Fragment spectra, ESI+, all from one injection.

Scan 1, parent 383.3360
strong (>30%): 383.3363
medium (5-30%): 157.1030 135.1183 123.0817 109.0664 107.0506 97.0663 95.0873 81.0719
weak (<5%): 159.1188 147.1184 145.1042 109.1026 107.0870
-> Tentatively Cholest-4,6-Dien-3-One, CC(C)CCCC(C)C1CCC2C3C=CC4=CC(=O)CCC4(C)C3CCC12C (C27H42O, [M+H]+). RT = 10.4 min.
Ranked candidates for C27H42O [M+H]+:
- Cholest-4,6-Dien-3-One, CC(C)CCCC(C)C1CCC2C3C=CC4=CC(=O)CCC4(C)C3CCC12C, p=63%
- none of these, p=37%
Assigned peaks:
- 81.0719 = C6H9+
- 95.0873 = C7H11+
- 97.0663 = C6H9O+
- 107.0506 = C7H7O+
- 107.0870 = C8H11+
- 109.0664 = C7H9O+
- 109.1026 = C8H13+
- 123.0817 = C8H11O+
- 135.1183 = C10H15+
- 147.1184 = C11H15+
- 157.1030 = C12H13+
- 159.1188 = C12H15+

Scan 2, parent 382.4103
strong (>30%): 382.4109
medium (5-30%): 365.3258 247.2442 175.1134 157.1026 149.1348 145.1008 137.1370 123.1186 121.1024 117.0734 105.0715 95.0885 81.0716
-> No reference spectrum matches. Formula: undetermined. Small ions: 123.1186 C9H15+, 121.1024 C9H13+, 81.0716 C6H9+. RT = 10.7 min

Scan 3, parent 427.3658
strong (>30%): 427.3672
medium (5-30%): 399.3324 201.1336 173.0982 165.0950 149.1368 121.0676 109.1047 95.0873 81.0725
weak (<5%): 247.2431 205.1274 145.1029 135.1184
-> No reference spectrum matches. Formula: undetermined. Mass differences fit C2H4 to 399.3324. Small ions: 135.1184 C10H15+, 95.0873 C7H11+. RT = 10.5 min

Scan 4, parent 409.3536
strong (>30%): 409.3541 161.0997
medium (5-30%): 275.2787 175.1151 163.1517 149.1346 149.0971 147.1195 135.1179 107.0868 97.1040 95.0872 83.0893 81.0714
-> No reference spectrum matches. Formula: undetermined. Small ions: 149.1346 C11H17+, 135.1179 C10H15+, 107.0868 C8H11+, 95.0872 C7H11+, 81.0714 C6H9+. RT = 10.5 min

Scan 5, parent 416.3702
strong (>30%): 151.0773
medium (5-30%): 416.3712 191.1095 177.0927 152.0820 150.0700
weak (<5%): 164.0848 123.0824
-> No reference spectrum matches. Ranked ion formulas (unconfirmed): C24H50NO4+, score 0.10. RT = 10.4 min

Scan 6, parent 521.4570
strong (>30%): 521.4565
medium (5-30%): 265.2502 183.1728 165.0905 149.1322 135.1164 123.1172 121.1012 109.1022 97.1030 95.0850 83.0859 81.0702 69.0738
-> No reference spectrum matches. Ranked ion formulas (unconfirmed): C33H61O4+, score 0.79. Under C33H61O4+: fragment formulas: 265.2502 C18H33O+, 183.1728 C12H23O+, 165.0905 C10H13O2+, 149.1322 C11H17+, 135.1164 C10H15+, 123.1172 C9H15+, 121.1012 C9H13+, 109.1022 C8H13+, 97.1030 C7H13+, 95.0850 C7H11+, 83.0859 C6H11+, 81.0702 C6H9+. RT = 10.9 min

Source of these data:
Organism: Homo sapiens
Mass spectrometer: maXis
Study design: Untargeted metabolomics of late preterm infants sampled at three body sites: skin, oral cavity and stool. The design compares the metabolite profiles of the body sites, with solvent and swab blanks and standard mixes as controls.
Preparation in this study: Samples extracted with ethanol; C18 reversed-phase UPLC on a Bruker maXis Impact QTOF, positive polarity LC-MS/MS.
Material: feces
Method: C18 RP-UPLC maXis Impact positive mode
Clinical group: healthy late preterm infant
